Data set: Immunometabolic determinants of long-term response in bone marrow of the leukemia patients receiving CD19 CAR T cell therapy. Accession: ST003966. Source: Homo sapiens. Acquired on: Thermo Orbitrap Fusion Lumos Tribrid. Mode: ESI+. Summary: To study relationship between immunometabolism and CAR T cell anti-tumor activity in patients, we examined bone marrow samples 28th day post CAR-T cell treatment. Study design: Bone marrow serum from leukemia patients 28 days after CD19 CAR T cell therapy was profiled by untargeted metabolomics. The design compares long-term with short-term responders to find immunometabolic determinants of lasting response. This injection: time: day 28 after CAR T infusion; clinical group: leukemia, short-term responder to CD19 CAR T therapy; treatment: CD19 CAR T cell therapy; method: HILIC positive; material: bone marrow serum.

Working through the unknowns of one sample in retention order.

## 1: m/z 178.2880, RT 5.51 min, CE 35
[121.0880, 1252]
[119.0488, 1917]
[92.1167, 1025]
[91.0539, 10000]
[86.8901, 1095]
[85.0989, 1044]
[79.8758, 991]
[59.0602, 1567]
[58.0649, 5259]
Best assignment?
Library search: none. No formula scored well. The spectrum may be mixed.

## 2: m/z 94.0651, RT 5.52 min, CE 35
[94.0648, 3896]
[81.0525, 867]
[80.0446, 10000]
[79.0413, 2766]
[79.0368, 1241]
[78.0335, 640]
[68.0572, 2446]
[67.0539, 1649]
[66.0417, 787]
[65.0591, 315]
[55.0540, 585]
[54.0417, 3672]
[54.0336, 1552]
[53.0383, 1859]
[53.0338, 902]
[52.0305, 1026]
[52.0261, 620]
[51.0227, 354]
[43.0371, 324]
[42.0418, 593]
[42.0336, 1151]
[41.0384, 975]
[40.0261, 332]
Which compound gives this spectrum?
Composition C6H8N+; not identified further. Much of the strong signal is not assigned to this ion.

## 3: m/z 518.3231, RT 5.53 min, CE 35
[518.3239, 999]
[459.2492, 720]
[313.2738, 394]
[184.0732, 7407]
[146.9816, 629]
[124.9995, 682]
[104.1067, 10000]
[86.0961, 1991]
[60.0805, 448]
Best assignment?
Likely the lipid LPC 16:0 (C24H50NO7P, [M+Na]+). This ion alone may not settle the call.
Fragment ions: 60.0805: C3H10N+; 86.0961: C5H12N+; 104.1067: C5H14NO+; 146.9816: C2H5NaO4P+; 518.3239: C24H50NNaO7P+ (precursor)

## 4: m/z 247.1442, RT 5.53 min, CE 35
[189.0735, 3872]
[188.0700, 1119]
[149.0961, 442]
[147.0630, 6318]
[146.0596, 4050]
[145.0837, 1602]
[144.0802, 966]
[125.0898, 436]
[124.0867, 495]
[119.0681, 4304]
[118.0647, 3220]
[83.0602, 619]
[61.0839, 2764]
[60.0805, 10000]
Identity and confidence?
[M]+ of C14H19N2O2; best candidate, uncertain: Hypaphorine, C[N+](C)(C)C(Cc1c[nH]c2ccccc12)C(=O)O. Much of the strong signal is not assigned to this ion.

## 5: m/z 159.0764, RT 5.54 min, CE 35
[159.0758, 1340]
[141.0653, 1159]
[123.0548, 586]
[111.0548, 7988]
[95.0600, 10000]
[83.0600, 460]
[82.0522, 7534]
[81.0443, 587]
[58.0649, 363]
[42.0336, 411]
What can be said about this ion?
[M+H]+ of C6H10N2O3; best candidate, uncertain: 1-(1H-imidazol-4-yl)propane-1,2,3-triol, OCC(O)C(O)c1c[nH]cn1. Class: Azoles.
Possible structures for C6H10N2O3 [M+H]+ (probability): 1-(1H-imidazol-4-yl)propane-1,2,3-triol, OCC(O)C(O)c1c[nH]cn1 (67%); 1-(1H-imidazol-2-yl)propane-1,2,3-triol, OCC(O)C(O)c1ncc[nH]1 (3%); not listed (30%)
Fragment ions: 42.0336: C2H4N+ (C4H7NO3 lost); 81.0443: C4H5N2+ (C2H6O3 lost); 83.0600: C4H7N2+ (C2H4O3 lost); 95.0600: C5H7N2+ (CH2O2 + H2O lost); 111.0548: C5H7N2O+ (CH4O2 lost); 123.0548: C6H7N2O+ (2 H2O lost); 141.0653: C6H9N2O2+ (H2O lost); 159.0758: C6H11N2O3+ (precursor)

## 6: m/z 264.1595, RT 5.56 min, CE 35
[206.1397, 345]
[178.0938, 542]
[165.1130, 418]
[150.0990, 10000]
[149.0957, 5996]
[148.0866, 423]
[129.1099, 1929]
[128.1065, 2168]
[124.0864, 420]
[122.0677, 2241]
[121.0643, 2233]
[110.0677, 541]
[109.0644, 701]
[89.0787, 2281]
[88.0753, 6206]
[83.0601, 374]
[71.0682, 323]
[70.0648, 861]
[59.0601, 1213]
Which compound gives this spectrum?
Likely formula C15H21NO3 ([M+H]+, ion C15H22NO3+). Much of the strong signal is not assigned to this ion.

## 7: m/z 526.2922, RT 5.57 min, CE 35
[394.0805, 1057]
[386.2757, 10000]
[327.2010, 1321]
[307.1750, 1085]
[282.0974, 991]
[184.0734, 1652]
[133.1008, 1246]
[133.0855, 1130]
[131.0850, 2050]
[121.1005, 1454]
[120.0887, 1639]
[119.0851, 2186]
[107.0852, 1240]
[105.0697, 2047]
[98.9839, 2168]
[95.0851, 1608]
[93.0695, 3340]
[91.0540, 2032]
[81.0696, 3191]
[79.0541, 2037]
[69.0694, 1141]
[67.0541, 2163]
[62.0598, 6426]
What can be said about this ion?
Tentative composition C27H45NO7P+. Class: Glycerophospholipids.
Fragment ions: 62.0598: C2H8NO+; 67.0541: C5H7+; 69.0694: C5H9+; 79.0541: C6H7+; 81.0696: C6H9+; 91.0540: C7H7+; 93.0695: C7H9+; 95.0851: C7H11+; 98.9839: H4O4P+; 105.0697: C8H9+; 107.0852: C8H11+; 119.0851: C9H11+; 121.1005: C9H13+; 131.0850: C10H11+; 133.1008: C10H13+; 184.0734: C5H15NO4P+

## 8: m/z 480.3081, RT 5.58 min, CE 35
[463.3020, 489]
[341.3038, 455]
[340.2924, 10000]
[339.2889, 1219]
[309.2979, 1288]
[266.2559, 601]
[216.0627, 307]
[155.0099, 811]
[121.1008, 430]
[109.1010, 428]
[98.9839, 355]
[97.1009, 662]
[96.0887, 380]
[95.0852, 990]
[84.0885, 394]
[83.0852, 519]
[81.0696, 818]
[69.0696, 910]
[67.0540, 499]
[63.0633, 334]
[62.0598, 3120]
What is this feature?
Composition C23H47NO7P+; not identified further.

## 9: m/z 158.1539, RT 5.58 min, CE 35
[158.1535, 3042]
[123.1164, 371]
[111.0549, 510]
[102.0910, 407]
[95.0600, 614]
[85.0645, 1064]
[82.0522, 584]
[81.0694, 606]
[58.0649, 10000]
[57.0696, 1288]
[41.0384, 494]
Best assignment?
[M+H]+ of C9H19NO, probably 2,2,6,6-Tetramethyl-4-piperidinol, CC1(C)CC(O)CC(C)(C)N1.
Possible structures for C9H19NO [M+H]+ (probability): 2,2,6,6-Tetramethyl-4-piperidinol, CC1(C)CC(O)CC(C)(C)N1 (74%); not listed (26%)
Fragment ions: 41.0384: C3H5+ (C6H15NO lost); 57.0696: C4H9+ (C5H11NO lost); 58.0649: C3H8N+ (C6H12O lost); 81.0694: C6H9+ (C3H11NO lost); 85.0645: C5H9O+ (C4H11N lost); 102.0910: C5H12NO+ (C4H8 lost); 158.1535: C9H20NO+ (precursor)

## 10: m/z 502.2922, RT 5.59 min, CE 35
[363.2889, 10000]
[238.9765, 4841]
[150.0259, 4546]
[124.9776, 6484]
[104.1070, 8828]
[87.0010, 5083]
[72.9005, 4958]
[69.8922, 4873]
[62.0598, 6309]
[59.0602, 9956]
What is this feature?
Tentative composition C23H46NNaO7P+. This ion alone may not settle the call.

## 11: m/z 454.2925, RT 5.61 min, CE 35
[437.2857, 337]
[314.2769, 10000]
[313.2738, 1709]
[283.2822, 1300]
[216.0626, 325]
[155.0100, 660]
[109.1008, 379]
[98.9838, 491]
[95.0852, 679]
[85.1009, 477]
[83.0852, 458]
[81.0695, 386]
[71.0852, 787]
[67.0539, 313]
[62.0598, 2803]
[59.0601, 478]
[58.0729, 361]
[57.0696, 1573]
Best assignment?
Composition C21H45NO7P+; not identified further.

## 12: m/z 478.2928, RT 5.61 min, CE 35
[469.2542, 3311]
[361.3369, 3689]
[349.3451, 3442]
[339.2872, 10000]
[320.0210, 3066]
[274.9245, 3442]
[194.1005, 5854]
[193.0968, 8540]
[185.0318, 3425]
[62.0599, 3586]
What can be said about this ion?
Composition C23H45NO7P+; not identified further. A better scan would help confirm this. Much of the strong signal is not assigned to this ion.

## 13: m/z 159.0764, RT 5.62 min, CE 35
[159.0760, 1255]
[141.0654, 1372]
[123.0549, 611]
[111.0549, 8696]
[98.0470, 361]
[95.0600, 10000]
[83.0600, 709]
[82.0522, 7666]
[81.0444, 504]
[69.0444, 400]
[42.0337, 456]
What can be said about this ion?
[M+H]+ of C6H10N2O3; best candidate, uncertain: 1-(1H-imidazol-4-yl)propane-1,2,3-triol, OCC(O)C(O)c1c[nH]cn1. Class: Azoles.
Possible structures for C6H10N2O3 [M+H]+ (probability): 1-(1H-imidazol-4-yl)propane-1,2,3-triol, OCC(O)C(O)c1c[nH]cn1 (67%); 1-(1H-imidazol-2-yl)propane-1,2,3-triol, OCC(O)C(O)c1ncc[nH]1 (3%); not listed (30%)
Fragment ions: 42.0337: C2H4N+ (C4H7NO3 lost); 69.0444: C3H5N2+ (C3H6O3 lost); 81.0444: C4H5N2+ (C2H6O3 lost); 83.0600: C4H7N2+ (C2H4O3 lost); 95.0600: C5H7N2+ (CH2O2 + H2O lost); 111.0549: C5H7N2O+ (CH4O2 lost); 123.0549: C6H7N2O+ (2 H2O lost); 141.0654: C6H9N2O2+ (H2O lost); 159.0760: C6H11N2O3+ (precursor)

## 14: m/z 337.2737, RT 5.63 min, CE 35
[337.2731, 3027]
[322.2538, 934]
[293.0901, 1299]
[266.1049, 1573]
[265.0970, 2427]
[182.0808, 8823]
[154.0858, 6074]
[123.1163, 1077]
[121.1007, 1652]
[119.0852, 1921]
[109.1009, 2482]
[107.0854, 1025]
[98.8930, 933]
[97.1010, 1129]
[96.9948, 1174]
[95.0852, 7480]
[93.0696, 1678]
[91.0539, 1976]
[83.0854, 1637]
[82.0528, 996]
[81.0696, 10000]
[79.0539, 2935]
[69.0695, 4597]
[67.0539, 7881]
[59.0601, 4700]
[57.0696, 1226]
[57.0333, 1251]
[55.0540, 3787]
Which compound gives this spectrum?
Likely the lipid MG 18:2 (C21H38O4, [M+H-H2O]+).
Fragment ions: 55.0540: C4H7+; 57.0333: C3H5O+; 57.0696: C4H9+; 67.0539: C5H7+; 69.0695: C5H9+; 79.0539: C6H7+; 81.0696: C6H9+; 83.0854: C6H11+; 91.0539: C7H7+; 93.0696: C7H9+; 95.0852: C7H11+; 97.1010: C7H13+; 107.0854: C8H11+; 109.1009: C8H13+; 119.0852: C9H11+; 121.1007: C9H13+; 123.1163: C9H15+; 337.2731: C21H37O3+ (precursor)

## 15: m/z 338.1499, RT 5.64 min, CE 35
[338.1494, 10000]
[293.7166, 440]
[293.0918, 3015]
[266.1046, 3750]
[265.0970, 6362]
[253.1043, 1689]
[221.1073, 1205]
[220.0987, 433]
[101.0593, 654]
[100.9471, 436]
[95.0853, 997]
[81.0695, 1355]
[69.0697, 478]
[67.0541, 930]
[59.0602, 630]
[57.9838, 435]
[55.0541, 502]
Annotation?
[M+H]+ of C19H19N3O3; best candidate, uncertain: Zolpidem carboxylic acid, Cc1ccc2nc(-c3ccc(C(=O)O)cc3)c(CC(=O)N(C)C)n2c1. Class: Azoles.
Possible structures for C19H19N3O3 [M+H]+ (probability): Zolpidem carboxylic acid, Cc1ccc2nc(-c3ccc(C(=O)O)cc3)c(CC(=O)N(C)C)n2c1 (54%); Cc1ccc(-c2nc3ccc(C(=O)O)cn3c2CC(=O)N(C)C)cc1 (9%); not listed (37%)
Fragment ions: 55.0541: C4H7+; 59.0602: C2H7N2+; 67.0541: C5H7+; 69.0697: C5H9+; 81.0695: C6H9+; 95.0853: C7H11+; 101.0593: C5H9O2+; 221.1073: C15H13N2+ (C4H7NO3 lost); 265.0970: C16H13N2O2+ (C3H7NO lost); 266.1046: C16H14N2O2+•; 293.0918: C17H13N2O3+ (C2H7N lost); 338.1494: C19H20N3O3+ (precursor)

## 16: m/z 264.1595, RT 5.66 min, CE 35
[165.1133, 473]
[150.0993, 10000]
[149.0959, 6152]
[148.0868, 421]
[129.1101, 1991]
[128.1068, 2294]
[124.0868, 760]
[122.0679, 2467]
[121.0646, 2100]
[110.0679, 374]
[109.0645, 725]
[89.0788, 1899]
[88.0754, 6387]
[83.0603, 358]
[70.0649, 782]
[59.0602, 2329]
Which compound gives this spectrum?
Likely formula C15H21NO3 ([M+H]+, ion C15H22NO3+). Much of the strong signal is not assigned to this ion.

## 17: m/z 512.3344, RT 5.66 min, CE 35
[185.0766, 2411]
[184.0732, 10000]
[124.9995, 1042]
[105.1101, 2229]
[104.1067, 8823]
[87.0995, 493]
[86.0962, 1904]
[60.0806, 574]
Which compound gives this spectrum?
A weak lead: LPC 16:0;O, C24H50NO8P, [M+H]+.
Fragment ions: 60.0806: C3H10N+; 86.0962: C5H12N+; 104.1067: C5H14NO+; 124.9995: C2H6O4P+; 184.0732: C5H15NO4P+

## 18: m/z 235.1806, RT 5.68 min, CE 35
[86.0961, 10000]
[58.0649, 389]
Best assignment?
Likely formula C14H22N2O ([M+H]+, ion C14H23N2O+).
Fragment ions: 86.0961: C5H12N+ (C9H11NO lost)

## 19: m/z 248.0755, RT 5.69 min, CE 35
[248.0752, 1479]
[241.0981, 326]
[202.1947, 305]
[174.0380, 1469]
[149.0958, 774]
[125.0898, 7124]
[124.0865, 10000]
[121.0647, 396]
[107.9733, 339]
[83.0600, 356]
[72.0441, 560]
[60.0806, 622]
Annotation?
[M+Na]+ of C8H11N5O3; best candidate, uncertain: Acyclovir, Nc1nc(O)c2ncn(COCCO)c2n1.
Possible structures for C8H11N5O3 [M+Na]+ (probability): Acyclovir, Nc1nc(O)c2ncn(COCCO)c2n1 (67%); not listed (33%)
Fragment ions: 72.0441: C3H6NO+ (C5H5N4NaO2 lost); 124.0865: C6H10N3+ (C2HN2NaO3 lost); 174.0380: C5H5N5NaO+ (C3H6O2 lost); 248.0752: C8H11N5NaO3+ (precursor)
